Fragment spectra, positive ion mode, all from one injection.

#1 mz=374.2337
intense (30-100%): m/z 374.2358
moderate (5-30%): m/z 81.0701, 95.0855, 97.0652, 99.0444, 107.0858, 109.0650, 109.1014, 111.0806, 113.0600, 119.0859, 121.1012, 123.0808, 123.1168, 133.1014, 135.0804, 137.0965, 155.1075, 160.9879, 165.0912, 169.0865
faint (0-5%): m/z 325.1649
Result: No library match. Ranked ion formulas (unconfirmed): C17H37NNaO4S+ 0.08. Fragments with one fitting formula: 169.0865 C9H13O3+, 123.0808 C8H11O+, 113.0600 C6H9O2+, 107.0858 C8H11+, 97.0652 C6H9O+. tR 535 s.

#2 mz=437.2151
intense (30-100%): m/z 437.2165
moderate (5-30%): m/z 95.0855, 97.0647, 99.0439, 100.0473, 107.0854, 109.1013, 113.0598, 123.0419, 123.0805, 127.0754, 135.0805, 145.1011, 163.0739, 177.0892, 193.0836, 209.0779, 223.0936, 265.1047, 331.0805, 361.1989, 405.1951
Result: Ion formula probably C21H34NaO8+. tR 565 s.

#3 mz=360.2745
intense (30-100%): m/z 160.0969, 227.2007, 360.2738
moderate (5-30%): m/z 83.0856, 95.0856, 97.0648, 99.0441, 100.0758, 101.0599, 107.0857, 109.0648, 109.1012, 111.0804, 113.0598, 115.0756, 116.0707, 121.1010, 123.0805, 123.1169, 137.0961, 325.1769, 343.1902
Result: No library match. Ranked ion formulas (unconfirmed): C19H38NO5+ 0.86. Fragments with one fitting formula: 160.0969 C7H14NO3+, 109.1012 C8H13+, 100.0758 C5H10NO+, 99.0441 C5H7O2+, 97.0648 C6H9O+. tR 597 s.

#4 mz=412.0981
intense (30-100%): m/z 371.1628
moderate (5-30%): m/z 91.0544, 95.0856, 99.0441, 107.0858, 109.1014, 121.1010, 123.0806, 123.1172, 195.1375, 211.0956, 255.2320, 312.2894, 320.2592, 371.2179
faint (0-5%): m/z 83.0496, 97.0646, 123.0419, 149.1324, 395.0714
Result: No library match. No formula scored well. Fragments with one fitting formula: 123.1172 C9H15+, 123.0806 C8H11O+, 109.1014 C8H13+, 95.0856 C7H11+, 91.0544 C7H7+. tR 618 s.

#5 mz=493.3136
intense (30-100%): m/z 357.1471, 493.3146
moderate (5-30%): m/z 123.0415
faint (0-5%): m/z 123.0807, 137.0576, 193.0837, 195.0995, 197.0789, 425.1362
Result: Ion formula C26H46NaO7+; adduct and structure open. Another ion of the same compound would help confirm this. tR 631 s.

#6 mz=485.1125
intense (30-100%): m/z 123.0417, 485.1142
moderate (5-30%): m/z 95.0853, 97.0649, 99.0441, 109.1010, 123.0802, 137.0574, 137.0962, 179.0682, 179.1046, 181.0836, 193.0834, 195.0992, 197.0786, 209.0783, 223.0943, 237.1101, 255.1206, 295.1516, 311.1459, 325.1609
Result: Ion formula probably C23H21F3N2NaO3S+. Another ion of the same compound would help confirm this. tR 655 s.

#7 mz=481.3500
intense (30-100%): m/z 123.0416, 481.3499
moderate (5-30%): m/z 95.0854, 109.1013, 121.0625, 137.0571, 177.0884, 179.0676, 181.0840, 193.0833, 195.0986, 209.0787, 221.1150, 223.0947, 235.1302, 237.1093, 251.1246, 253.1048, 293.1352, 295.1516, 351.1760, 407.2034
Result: Ion formula probably C26H50NaO6+. tR 692 s.

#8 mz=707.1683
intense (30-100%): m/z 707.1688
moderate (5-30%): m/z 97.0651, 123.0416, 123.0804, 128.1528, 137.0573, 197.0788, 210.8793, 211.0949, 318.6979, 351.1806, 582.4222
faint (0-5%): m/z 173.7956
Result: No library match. No formula scored well. Fragments with one fitting formula: 123.0804 C8H11O+, 97.0651 C6H9O+. tR 720 s.

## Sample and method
Source given for the study: environmental samples
Mass spectrometer: Q Exactive
Material: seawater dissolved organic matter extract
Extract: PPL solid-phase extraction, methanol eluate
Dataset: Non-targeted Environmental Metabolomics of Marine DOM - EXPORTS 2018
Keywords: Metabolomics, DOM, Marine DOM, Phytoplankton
